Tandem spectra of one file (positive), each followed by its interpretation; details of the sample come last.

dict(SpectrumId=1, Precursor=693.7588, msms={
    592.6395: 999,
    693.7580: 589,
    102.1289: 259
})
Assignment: Likely inorganic or metal-containing ion. (p = 0.80). Retention time: 9.6 min.

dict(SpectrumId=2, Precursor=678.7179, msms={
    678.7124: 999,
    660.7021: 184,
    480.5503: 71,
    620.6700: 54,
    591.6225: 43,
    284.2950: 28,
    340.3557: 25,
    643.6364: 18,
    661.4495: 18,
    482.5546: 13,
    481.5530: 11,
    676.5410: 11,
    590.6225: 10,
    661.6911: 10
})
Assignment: Likely inorganic or metal-containing ion. (p = 0.80). Retention time: 9.5 min.

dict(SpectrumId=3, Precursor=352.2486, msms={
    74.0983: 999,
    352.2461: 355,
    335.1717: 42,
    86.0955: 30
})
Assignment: Tentative composition C20H34NO4+. A better scan would help confirm this. Retention time: 9.4 min.

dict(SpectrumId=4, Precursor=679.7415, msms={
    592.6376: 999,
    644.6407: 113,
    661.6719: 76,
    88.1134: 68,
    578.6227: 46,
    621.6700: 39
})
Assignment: Likely inorganic or metal-containing ion. (p = 0.80). Retention time: 9.3 min.

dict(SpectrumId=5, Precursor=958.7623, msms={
    680.6182: 999,
    900.7396: 576,
    301.1404: (259, "C16H22NaO4+"),
    680.4902: 54,
    663.4365: 54,
    184.0732: 36,
    663.4877: 34
})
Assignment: Tentative composition C56H105NNaO9+. This ion alone may not settle the call. (p = 0.64). Retention time: 9.3 min.

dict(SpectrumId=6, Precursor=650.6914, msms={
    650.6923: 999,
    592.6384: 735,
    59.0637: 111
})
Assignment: Ranked ion formulas (unconfirmed): C42H88N3O+ (71% of fragment height). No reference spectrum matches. Retention time: 9.7 min.

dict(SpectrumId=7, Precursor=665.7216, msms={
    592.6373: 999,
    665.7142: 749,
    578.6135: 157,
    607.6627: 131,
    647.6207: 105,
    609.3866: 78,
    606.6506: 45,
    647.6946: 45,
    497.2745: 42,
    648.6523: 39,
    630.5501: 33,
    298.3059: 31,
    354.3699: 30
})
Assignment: Likely inorganic or metal-containing ion. (p = 0.80). Retention time: 9.7 min.

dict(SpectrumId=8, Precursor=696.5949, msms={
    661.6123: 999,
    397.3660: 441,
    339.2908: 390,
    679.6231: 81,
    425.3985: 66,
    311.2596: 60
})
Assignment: Tentative composition C45H78NO4+. A better scan would help confirm this. Retention time: 9.3 min.

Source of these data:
Sample origin: Mus musculus
Study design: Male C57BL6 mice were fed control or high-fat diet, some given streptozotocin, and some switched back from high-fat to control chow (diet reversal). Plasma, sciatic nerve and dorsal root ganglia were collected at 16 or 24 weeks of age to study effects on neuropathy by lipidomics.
Time: 24 weeks of age
Strain: C57BL/6
Material: dorsal root ganglia
Treatment: control diet
Study: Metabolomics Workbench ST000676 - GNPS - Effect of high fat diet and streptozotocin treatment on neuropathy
